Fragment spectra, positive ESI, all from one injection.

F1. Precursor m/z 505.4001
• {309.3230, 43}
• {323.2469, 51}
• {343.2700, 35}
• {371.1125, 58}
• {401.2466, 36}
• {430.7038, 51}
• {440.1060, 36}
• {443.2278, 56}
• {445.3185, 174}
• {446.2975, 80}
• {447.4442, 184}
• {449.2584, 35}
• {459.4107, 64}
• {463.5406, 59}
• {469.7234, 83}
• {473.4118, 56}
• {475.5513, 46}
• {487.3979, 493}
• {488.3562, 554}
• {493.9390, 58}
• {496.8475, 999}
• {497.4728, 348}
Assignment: Tentative composition C30H53N2O4+. A better scan would help confirm this. Elutes at 18.1 min.

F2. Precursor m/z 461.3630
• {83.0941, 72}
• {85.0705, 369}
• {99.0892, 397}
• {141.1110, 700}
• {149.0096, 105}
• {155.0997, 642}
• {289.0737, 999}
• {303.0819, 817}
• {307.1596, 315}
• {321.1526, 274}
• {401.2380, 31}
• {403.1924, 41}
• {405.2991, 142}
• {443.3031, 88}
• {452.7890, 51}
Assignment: Ion formula C29H49O4+; adduct and structure open. A better scan would help confirm this. Some main peaks are unassigned, so the spectrum may be mixed. Elutes at 18.2 min.

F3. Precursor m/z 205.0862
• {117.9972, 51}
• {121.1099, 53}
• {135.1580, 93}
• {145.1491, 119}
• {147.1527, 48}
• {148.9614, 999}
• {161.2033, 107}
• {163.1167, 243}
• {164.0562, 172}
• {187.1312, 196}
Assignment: Tentative composition C12H13O3+. A better scan would help confirm this. Some main peaks are unassigned, so the spectrum may be mixed. Elutes at 18.4 min.

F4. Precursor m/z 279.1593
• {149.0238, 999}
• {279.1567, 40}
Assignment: Likely formula C16H22O4 ([M+H]+, ion C16H23O4+). Class: Benzene and substituted derivatives. Estimated probability 0.84. Elutes at 18.5 min.
Possible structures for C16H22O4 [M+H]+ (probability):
- Octyl hydrogen phthalate, CCCCCCCCOC(=O)c1ccccc1C(=O)O (0.32)
- Dibutyl phthalate, CCCCOC(=O)c1ccccc1C(=O)OCCCC (0.07)
- Diisobutyl phthalate, CC(C)COC(=O)c1ccccc1C(=O)OCC(C)C (0.06)
- something else (0.55)

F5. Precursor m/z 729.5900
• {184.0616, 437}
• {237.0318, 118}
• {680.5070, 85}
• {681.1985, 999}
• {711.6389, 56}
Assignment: Tentative composition C41H82N2O6P+. A better scan would help confirm this. Some main peaks are unassigned, so the spectrum may be mixed. Elutes at 18.6 min.

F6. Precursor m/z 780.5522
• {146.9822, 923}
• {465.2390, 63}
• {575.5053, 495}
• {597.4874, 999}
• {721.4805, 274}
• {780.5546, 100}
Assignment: Precursor loses C3H9N to 721.4805. Likely formula C42H80NO8P ([M+Na]+, ion C42H80NNaO8P+). Estimated probability 0.83. Elutes at 18.8 min.

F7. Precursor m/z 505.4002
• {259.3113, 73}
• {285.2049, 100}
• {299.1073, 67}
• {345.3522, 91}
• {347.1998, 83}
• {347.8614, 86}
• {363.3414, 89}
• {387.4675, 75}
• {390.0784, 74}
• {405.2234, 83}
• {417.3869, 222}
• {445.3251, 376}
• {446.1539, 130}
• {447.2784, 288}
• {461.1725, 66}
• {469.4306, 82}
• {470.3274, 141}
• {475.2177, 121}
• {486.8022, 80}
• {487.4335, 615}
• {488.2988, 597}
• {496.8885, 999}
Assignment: Tentative composition C30H53N2O4+. A better scan would help confirm this. Elutes at 18.9 min.

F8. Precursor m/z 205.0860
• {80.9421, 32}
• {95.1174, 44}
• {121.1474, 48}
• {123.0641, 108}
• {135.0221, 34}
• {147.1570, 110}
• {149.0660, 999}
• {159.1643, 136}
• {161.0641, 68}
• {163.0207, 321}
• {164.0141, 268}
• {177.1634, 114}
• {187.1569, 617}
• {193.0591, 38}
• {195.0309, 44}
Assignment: Tentative composition C12H13O3+. A better scan would help confirm this. Some main peaks are unassigned, so the spectrum may be mixed. Elutes at 19.1 min.

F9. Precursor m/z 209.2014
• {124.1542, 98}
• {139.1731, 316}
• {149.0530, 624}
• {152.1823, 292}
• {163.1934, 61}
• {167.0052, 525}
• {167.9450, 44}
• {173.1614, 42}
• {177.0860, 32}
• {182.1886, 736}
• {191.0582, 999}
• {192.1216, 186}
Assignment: Ion formula C13H25N2+; adduct and structure open. A better scan would help confirm this. Elutes at 19.1 min.

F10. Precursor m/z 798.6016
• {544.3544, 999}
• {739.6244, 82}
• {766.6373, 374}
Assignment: Ion formula C45H85NO8P+; adduct and structure open. Class: Glycerophospholipids. A better scan would help confirm this. Estimated probability 0.97. Elutes at 19.2 min.

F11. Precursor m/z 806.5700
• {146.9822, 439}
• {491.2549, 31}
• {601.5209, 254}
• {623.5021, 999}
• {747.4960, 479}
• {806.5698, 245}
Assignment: Precursor loses C3H9N to 747.4960. Tentative composition C44H82NNaO8P+. Class: Glycerophospholipids. A better scan would help confirm this. Estimated probability 0.72. Elutes at 19.4 min.

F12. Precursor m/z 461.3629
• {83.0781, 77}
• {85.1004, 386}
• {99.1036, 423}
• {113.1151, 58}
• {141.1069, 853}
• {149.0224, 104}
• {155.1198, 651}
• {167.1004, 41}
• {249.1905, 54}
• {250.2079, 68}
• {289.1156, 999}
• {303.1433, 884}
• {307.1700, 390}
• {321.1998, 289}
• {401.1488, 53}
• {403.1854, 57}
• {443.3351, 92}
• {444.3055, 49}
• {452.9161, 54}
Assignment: Tentative composition C29H49O4+. A better scan would help confirm this. Some main peaks are unassigned, so the spectrum may be mixed. Elutes at 19.5 min.

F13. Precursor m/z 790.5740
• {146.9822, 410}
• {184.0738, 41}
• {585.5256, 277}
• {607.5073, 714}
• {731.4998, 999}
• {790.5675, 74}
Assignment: Precursor loses C3H9N to 731.4998. Likely formula C44H82NO7P ([M+Na]+, ion C44H82NNaO7P+). Class: Glycerophospholipids. Estimated probability 0.77. Elutes at 19.9 min.

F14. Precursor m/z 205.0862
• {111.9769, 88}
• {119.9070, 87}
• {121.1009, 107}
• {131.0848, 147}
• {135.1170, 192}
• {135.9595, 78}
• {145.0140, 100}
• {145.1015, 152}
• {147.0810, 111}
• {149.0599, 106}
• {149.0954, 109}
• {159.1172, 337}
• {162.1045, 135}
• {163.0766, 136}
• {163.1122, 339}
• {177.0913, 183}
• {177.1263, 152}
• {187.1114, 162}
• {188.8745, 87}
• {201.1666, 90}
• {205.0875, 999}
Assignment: Precursor loses CO to 177.0913, C2H2O to 163.0766, C2H2O3 to 131.0848. Tentative composition C12H13O3+. A better scan would help confirm this. Elutes at 19.9 min.

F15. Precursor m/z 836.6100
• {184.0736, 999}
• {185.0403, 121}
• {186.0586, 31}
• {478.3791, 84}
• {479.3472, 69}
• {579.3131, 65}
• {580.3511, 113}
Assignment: Tentative composition C48H85NO8P+. The selected precursor is its M+2 isotope peak. Estimated probability 0.50. Elutes at 20.1 min.

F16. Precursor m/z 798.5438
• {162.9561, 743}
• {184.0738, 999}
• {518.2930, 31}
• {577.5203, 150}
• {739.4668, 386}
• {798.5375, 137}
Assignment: Likely formula C42H82NO8P ([M+K]+, ion C42H82KNO8P+). Class: Glycerophospholipids. Estimated probability 0.88. Elutes at 20.4 min.

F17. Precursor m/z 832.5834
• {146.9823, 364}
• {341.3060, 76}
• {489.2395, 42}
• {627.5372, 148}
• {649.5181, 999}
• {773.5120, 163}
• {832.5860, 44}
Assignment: Precursor loses C3H9N to 773.5120. Tentatively the lipid PC 38:4 (C46H84NO8P, [M+Na]+). Estimated probability 0.50. Elutes at 20.5 min.

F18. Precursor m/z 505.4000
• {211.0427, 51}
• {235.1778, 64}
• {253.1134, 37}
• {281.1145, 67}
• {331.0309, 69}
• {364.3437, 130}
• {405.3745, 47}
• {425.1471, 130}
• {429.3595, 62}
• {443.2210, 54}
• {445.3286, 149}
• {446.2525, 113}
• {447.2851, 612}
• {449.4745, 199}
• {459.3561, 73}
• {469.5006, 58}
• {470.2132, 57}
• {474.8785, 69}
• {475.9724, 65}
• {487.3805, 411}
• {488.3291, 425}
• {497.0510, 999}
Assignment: Tentative composition C30H53N2O4+. A better scan would help confirm this. Some main peaks are unassigned, so the spectrum may be mixed. Elutes at 20.6 min.

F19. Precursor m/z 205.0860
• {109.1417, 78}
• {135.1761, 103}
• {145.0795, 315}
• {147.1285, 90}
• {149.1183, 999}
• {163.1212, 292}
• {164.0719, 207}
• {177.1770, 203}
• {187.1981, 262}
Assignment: Ion formula C12H13O3+; adduct and structure open. A better scan would help confirm this. Some main peaks are unassigned, so the spectrum may be mixed. Elutes at 20.8 min.

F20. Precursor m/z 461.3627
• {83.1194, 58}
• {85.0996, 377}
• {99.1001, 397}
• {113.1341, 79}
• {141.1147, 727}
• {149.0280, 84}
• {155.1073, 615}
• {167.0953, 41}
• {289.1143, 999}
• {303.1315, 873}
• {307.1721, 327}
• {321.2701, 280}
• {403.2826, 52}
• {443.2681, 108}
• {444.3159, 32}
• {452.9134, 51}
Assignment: Ion formula C29H49O4+; adduct and structure open. A better scan would help confirm this. Some main peaks are unassigned, so the spectrum may be mixed. Elutes at 20.9 min.

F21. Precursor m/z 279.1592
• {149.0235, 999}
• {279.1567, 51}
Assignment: Likely formula C16H22O4 ([M+H]+, ion C16H23O4+). Estimated probability 0.86. Elutes at 20.9 min.
Possible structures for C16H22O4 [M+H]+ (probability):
- Dibutyl phthalate, CCCCOC(=O)c1ccccc1C(=O)OCCCC (0.30)
- Diisobutyl phthalate, CC(C)COC(=O)c1ccccc1C(=O)OCC(C)C (0.07)
- Octyl hydrogen phthalate, CCCCCCCCOC(=O)c1ccccc1C(=O)O (0.06)
- something else (0.57)

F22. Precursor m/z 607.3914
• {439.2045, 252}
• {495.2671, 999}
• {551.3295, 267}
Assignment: Precursor loses C4H8 to 551.3295. Likely formula C38H55O4P ([M+H]+, ion C38H56O4P+). Class: Organic phosphoric acids and derivatives. Estimated probability 0.88. Elutes at 21.0 min.
Possible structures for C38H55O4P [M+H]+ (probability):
- CC(C)(C)c1ccc(OP(=O)(Oc2ccc(C(C)(C)C)cc2C(C)(C)C)Oc2ccc(C(C)(C)C)cc2C(C)(C)C)cc1 (in silico) (0.16)
- (2-tert-butylphenyl) bis(2,4-ditert-butylphenyl) phosphate, CC(C)(C)c1ccc(OP(=O)(Oc2ccccc2C(C)(C)C)Oc2ccc(C(C)(C)C)cc2C(C)(C)C)c(C(C)(C)C)c1 (0.04)
- something else (0.80)

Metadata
MS platform: LTQ Velos ETD
Sample: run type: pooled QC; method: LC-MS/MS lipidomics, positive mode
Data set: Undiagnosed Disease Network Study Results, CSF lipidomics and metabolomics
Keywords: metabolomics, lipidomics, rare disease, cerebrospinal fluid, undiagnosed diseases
